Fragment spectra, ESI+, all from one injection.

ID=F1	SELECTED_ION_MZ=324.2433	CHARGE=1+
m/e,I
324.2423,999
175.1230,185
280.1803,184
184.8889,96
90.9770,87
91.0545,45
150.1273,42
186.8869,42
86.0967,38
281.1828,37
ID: Tentatively 4-[4-(diethylamino)benzenecarboximidoyl]-N,N-diethylaniline, CCN(CC)c1ccc(C(=N)c2ccc(N(CC)CC)cc2)cc1 or a related isomer (C21H29N3, [M+H]+). Retention 5.6 min.

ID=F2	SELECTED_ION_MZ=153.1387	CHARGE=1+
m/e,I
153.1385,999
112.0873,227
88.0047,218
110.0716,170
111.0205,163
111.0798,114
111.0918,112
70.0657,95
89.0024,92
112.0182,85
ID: Ion formula C9H17N2+; adduct and structure open. A better scan would help confirm this. Retention 5.6 min.

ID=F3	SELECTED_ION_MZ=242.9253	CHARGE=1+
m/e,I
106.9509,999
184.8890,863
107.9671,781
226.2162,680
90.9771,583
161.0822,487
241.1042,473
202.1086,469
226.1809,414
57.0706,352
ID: Formula: undetermined. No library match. Retention 5.6 min.

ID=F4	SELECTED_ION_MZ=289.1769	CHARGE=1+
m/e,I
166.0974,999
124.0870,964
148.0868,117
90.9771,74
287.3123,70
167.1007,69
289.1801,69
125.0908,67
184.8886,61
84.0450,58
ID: Low-mass fragments fit 166.0974 C8H12N3O+, 148.0868 C8H10N3+, 124.0870 C6H10N3+, 84.0450 C4H6NO+. Candidate ion formulas, none certain: C14H21N6O+ (score 0.32, explains 69%). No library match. Retention 5.6 min.

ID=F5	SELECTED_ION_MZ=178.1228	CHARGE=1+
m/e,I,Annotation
178.1224,999,precursor
119.0493,663,C8H7O+ loss of C3H9N
91.0546,444,C7H7+ loss of C4H9NO
58.0658,308,C3H8N+
137.0821,216,
136.0869,169,
95.0608,124,
155.9747,101,
176.1429,65,
96.9380,65,
ID: Ion C11H16NO+, likely [M]+ of C11H16NO; structure open. Retention 5.6 min.
Candidates for C11H16NO [M]+, with the chance of each: trimethyl(phenacyl)azanium, C[N+](C)(C)CC(=O)c1ccccc1: 32%; (3-formylphenyl)methyl-trimethylazanium, C[N+](C)(C)Cc1cccc(C=O)c1: 4%; (2-formylphenyl)methyl-trimethylazanium, C[N+](C)(C)Cc1ccccc1C=O: 3%; not listed: 61%

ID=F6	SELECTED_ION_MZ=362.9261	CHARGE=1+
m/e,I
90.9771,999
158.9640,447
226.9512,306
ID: Reads as inorganic or metal-containing ion. Retention 5.6 min.

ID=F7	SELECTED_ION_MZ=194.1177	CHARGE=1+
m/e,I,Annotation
194.1174,999,precursor
135.0441,846,C8H7O2+ loss of C3H9N
58.0659,265,C3H8N+
125.9642,171,
131.9509,146,
172.9776,131,
107.0494,128,C7H7O+ loss of C4H9NO
83.9303,117,
136.0869,109,
154.9668,109,
ID: Ion C11H16NO2+, likely [M+H]+ of C11H15NO2; structure open. Retention 5.6 min.

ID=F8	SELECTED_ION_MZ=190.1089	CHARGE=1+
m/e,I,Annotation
190.1091,999,precursor
148.0868,728,C8H10N3+ loss of CH2N2
149.0818,642,C7H9N4+ loss of C2H3N
107.0607,603,C6H7N2+ loss of C3H5N3
108.0559,262,C5H6N3+ loss of C4H6N2
108.9044,245,
106.9047,241,
172.0867,232,
120.9651,223,
173.0819,191,C9H9N4+ loss of NH3
ID: Tentative composition C9H12N5+. Retention 5.6 min.

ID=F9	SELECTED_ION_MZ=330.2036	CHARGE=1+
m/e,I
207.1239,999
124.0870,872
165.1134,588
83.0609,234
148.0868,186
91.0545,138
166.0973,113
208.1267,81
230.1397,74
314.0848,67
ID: Low-mass fragments fit 166.0973 C8H12N3O+, 124.0870 C6H10N3+, 91.0545 C7H7+, 83.0609 C4H7N2+. Formula: undetermined. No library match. Retention 5.6 min.

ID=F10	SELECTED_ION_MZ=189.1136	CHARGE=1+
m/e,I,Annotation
189.1136,999,precursor
148.0868,535,C8H10N3+ loss of C2H3N
107.0607,385,C6H7N2+ loss of C4H6N2
149.0815,226,C7H9N4+ loss of C3H4
172.0867,164,C10H10N3+ loss of NH3
120.9651,155,
118.9494,129,
106.9048,128,
173.0822,121,C9H9N4+ loss of CH4
108.0561,112,C5H6N3+ loss of C5H7N
ID: Tentative composition C10H13N4+. Possibly formed in the source. Retention 5.6 min.

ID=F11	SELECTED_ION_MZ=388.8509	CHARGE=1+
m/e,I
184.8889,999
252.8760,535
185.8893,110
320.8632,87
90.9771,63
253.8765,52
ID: Reads as inorganic or metal-containing ion. Retention 5.6 min.

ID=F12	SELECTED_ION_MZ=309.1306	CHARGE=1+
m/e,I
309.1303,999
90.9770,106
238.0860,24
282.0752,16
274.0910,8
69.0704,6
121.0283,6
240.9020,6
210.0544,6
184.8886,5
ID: Tentative composition C14H22NaO6+. This ion alone may not settle the call. Retention 5.6 min.

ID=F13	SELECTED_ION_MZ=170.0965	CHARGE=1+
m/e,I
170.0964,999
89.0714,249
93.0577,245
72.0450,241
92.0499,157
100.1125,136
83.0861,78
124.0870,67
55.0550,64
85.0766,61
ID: Ion formula C12H12N+; adduct and structure open. Retention 5.6 min.

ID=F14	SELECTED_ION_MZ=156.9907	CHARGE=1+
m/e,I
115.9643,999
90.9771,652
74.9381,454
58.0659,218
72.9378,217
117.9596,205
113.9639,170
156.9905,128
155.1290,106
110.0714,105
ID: Reads as inorganic or metal-containing ion. A better scan would help confirm this. Retention 5.6 min.

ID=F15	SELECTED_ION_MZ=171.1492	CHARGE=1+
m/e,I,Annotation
171.1490,999,precursor
72.0450,840,C3H6NO+ loss of C6H13N
89.0714,761,C3H9N2O+ loss of C6H10
93.0577,573,C6H7N+•
100.1124,466,C6H14N+ loss of C3H5NO
92.0499,431,C6H6N+ loss of C3H13NO
83.0860,242,C6H11+ loss of C3H8N2O
55.0549,177,C4H7+
128.9508,138,
60.0564,121,
ID: Ion C9H19N2O+, likely [M+H]+ of C9H18N2O; structure open. Retention 5.6 min.

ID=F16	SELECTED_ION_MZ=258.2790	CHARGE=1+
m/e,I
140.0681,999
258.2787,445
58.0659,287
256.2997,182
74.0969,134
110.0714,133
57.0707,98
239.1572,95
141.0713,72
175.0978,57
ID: Tentative composition C16H36NO+. Retention 5.6 min.

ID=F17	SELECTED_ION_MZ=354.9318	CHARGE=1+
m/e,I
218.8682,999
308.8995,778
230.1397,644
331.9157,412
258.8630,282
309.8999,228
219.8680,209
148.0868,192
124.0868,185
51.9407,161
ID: Reads as inorganic or metal-containing ion. Retention 5.6 min.

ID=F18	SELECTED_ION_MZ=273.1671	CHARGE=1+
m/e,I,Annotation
273.1668,999,precursor
121.0283,321,
271.1662,252,
110.0715,219,C5H8N3+
230.1394,197,
124.0873,191,C6H10N3+
254.2478,191,
148.0866,179,C8H10N3+
167.0338,157,
57.0707,155,C4H9+
ID: Tentative composition C10H21N6O3+. This spectrum alone may not be enough to confirm it. Retention 5.6 min.
Candidates for C10H20N6O3 [M+H]+, with the chance of each: NC(N)=NCCCC(N)C(=O)NCC(=O)NCC=O: 9%; CC(=O)NC(CCCN=C(N)N)C(=O)NCC(N)=O (in silico): 7%; NCC(=O)NC(CCCN=C(N)N)C(=O)NCC=O: 3%; not listed: 81%

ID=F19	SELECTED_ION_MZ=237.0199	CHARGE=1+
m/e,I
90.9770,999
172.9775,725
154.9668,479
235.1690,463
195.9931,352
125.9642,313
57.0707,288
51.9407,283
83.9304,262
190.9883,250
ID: Reads as inorganic or metal-containing ion. A better scan would help confirm this. Retention 5.7 min.

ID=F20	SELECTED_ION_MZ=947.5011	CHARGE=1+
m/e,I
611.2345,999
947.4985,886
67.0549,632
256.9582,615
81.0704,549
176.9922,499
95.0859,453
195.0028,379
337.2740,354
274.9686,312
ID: Low-mass fragments fit 95.0859 C7H11+, 81.0704 C6H9+, 67.0549 C5H7+. Formula: undetermined. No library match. Retention 5.7 min.

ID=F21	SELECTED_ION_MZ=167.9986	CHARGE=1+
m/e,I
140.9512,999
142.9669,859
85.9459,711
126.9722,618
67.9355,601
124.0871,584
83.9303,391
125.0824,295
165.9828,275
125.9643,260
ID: Reads as inorganic or metal-containing ion. Retention 5.7 min.

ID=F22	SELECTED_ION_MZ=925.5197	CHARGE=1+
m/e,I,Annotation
337.2732,999,C21H37O3+
81.0704,253,C6H9+
67.0549,251,C5H7+
95.0860,194,C7H11+
338.2766,194,
69.0705,117,C5H9+
93.0702,83,C7H9+
98.9845,77,H4O4P+
79.0547,73,C6H7+
155.0104,64,C3H8O5P+
ID: Tentatively CCCCCC=CCC=CCCCCCCCC(=O)OCC(O)COP(=O)(O)OCC(O)COP(=O)(O)OCC(O)COC(=O)CCCCCCCC=CCC=CCCCCC or a related isomer (C45H82O15P2, [M+H]+). Retention 5.7 min.
Candidates for C45H82O15P2 [M+H]+, with the chance of each: CCCCCC=CCC=CCCCCCCCC(=O)OCC(O)COP(=O)(O)OCC(O)COP(=O)(O)OCC(O)COC(=O)CCCCCCCC=CCC=CCCCCC: 52%; not listed: 48%

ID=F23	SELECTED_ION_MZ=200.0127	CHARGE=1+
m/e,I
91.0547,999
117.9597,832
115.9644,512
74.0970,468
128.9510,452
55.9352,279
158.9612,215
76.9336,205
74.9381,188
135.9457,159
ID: Reads as inorganic or metal-containing ion. Retention 5.7 min.

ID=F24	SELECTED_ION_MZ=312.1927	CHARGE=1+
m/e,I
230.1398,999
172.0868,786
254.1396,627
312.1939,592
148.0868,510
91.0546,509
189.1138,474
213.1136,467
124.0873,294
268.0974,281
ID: Low-mass fragments fit 148.0868 C8H10N3+, 124.0873 C6H10N3+, 91.0546 C7H7+. Often a marker: 91.0546 (benzyl or tropylium); isomers are possible. Formula: undetermined. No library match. Retention 5.7 min.

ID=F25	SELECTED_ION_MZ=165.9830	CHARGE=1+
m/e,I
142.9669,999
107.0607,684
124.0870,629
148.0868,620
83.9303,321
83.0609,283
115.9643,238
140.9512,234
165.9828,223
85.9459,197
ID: Reads as inorganic or metal-containing ion. A better scan would help confirm this. Retention 5.7 min.

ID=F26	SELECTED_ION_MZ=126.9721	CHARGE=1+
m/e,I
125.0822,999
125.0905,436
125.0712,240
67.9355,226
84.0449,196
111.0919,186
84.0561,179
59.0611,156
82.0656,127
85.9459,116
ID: Formula: undetermined. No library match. Retention 5.7 min.

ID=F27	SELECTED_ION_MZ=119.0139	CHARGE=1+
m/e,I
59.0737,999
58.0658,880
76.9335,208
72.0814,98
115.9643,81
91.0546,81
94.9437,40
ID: Formula: undetermined. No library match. Retention 5.7 min.

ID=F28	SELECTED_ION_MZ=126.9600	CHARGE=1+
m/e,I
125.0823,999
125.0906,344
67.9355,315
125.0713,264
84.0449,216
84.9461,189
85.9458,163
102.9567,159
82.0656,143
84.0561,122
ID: Formula: undetermined. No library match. Retention 5.7 min.

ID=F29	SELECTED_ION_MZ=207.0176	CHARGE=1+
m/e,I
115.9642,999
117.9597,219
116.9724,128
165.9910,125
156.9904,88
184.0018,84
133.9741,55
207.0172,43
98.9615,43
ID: Reads as inorganic or metal-containing ion. Retention 5.7 min.

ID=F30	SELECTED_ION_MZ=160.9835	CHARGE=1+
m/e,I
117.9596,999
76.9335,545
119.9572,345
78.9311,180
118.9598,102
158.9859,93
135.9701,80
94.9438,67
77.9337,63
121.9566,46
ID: Reads as inorganic or metal-containing ion. Retention 5.7 min.

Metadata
Mass spectrometer: Q Exactive
Study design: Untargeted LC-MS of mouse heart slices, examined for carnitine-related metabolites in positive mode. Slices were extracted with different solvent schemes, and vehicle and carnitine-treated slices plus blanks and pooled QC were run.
Method: C8 column, positive mode, Q Exactive
Run type: blank
Title: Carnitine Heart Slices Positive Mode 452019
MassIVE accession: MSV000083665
